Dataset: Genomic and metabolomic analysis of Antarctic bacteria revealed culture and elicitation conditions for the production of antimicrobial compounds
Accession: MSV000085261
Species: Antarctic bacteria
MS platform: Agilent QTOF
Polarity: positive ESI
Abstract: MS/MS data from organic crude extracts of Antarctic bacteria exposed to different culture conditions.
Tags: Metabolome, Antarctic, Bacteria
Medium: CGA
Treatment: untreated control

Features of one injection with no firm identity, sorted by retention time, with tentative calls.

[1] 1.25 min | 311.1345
58.0279 (9)[C2H4NO+] 58.0657 (14)[C3H8N+] 84.9605 (19) 85.0397 (13)[C3H5N2O+] 91.0527 (49)[C7H7+] 94.0710 (15) 103.0526 (19)[C8H7+] 105.0701 (15)[C8H9+] 107.0470 (100) 108.0506 (10) 113.0354 (19)[C4H5N2O2+ loss of C14H14O] 114.0410 (32) 118.0604 (12) 119.0478 (31)[C8H7O+ loss of C10H12N2O2] 120.0245 (8) 120.0780 (50) 123.0227 (8) 134.0549 (14) 136.0763 (39)[C8H10NO+ loss of C10H9NO2] 137.0779 (20) 146.0574 (10) 238.1178 (8)
ID: Best ion formula, uncertain: C18H19N2O3+. A better scan would help confirm this. Estimated probability 0.71.
Ranked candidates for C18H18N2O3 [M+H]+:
  cyclo(L-Tyr-Phe), O=C1NC(Cc2ccc(O)cc2)C(=O)NC1Cc1ccccc1: 0.20
  something else: 0.80

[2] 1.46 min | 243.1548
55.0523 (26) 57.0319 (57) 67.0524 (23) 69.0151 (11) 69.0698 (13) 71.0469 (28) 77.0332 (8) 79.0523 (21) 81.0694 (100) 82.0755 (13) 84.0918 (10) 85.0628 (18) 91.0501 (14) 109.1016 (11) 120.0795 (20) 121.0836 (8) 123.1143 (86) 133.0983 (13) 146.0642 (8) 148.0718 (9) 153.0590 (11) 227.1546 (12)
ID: By mass alone: 109.1016 C8H13+, 69.0698 C5H9+. No confident formula. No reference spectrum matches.

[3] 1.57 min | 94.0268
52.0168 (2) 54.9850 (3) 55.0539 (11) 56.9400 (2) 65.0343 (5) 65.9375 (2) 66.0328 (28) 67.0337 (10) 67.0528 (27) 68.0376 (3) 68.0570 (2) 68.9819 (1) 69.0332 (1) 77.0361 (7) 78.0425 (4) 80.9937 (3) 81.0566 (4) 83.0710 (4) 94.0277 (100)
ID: Mass differences fit CO to 66.0328. By mass alone: 52.0168 C3H2N+. No confident formula. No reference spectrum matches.

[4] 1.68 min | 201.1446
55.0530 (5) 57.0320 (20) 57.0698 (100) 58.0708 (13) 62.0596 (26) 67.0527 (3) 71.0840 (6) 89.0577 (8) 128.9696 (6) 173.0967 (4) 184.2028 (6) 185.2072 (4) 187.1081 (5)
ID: No confident formula. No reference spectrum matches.

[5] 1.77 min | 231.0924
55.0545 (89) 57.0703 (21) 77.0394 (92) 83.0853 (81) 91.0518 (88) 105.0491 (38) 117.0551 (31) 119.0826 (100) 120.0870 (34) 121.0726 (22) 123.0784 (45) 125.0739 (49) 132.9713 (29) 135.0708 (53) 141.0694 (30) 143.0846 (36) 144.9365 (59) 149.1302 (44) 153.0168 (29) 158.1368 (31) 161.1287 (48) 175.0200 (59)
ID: No confident formula. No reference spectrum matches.

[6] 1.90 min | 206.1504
57.0680 (45) 66.0418 (17) 69.0568 (24) 73.0460 (58) 75.0251 (25) 76.0266 (37) 77.0360 (5) 79.0556 (48)[C6H7+ loss of C5H14NNaO] 95.0644 (19) 103.0530 (100) 105.0679 (64) 106.0744 (56) 123.0782 (20)[C6H12NaO+ loss of C5H9N] 133.0990 (67) 153.0675 (31)
ID: Best ion formula, uncertain: C11H21NNaO+. Another ion of the same compound would help confirm this. Estimated probability 0.67.

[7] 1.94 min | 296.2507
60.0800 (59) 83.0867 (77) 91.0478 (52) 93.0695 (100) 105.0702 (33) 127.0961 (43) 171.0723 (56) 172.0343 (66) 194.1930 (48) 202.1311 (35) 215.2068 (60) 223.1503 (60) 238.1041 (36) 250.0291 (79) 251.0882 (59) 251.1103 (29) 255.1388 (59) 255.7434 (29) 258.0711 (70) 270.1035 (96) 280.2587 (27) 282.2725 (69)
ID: By mass alone: 83.0867 C6H11+, 60.0800 C3H10N+. No confident formula. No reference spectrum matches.

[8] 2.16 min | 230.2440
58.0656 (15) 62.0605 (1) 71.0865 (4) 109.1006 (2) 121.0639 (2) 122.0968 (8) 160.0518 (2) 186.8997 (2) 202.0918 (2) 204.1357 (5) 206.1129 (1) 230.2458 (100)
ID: No confident formula. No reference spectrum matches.

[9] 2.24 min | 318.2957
56.0500 (11)[C3H6N+] 57.0541 (6) 57.0713 (26)[C4H9+] 58.0652 (12)[C3H8N+] 71.0854 (42)[C5H11+] 73.0623 (7) 74.0609 (37)[C3H8NO+] 85.1023 (8)[C6H13+] 86.0613 (9)[C4H8NO+] 86.1029 (5) 88.0768 (17)[C4H10NO+] 89.0611 (15) 108.0696 (3) 118.0851 (6)[C5H12NO2+] 119.0925 (3) 122.0821 (39)[C4H12NO3+ loss of C14H28] 123.0800 (4) 195.1245 (4) 256.2567 (7) 270.2775 (100)[C17H36NO+ loss of CH4O2] 271.2859 (17) 300.2867 (12)[C18H38NO2+ loss of H2O]
ID: [M+H]+ of C18H39NO3; a weak lead is N,N-bis(2-hydroxyethyl)tetradecan-1-amine oxide, CCCCCCCCCCCCCC[N+]([O-])(CCO)CCO or something close to it. Likely class: Organonitrogen compounds. Estimated probability 0.66.
Ranked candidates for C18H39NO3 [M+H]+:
  N,N-bis(2-hydroxyethyl)tetradecan-1-amine oxide, CCCCCCCCCCCCCC[N+]([O-])(CCO)CCO: 0.66
  something else: 0.34

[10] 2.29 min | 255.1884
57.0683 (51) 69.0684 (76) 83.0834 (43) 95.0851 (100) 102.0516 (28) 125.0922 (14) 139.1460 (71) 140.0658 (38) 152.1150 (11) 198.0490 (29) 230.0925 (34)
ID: By mass alone: 69.0684 C5H9+, 57.0683 C4H9+. No confident formula. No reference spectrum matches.

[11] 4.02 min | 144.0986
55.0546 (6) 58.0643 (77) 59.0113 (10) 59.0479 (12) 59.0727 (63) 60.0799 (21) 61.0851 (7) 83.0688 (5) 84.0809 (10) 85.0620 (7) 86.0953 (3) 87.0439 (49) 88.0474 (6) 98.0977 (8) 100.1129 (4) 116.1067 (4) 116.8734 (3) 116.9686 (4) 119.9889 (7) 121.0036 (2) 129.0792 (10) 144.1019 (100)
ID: By mass alone: 60.0799 C3H10N+, 59.0113 C2H3O2+. No confident formula. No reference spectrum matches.
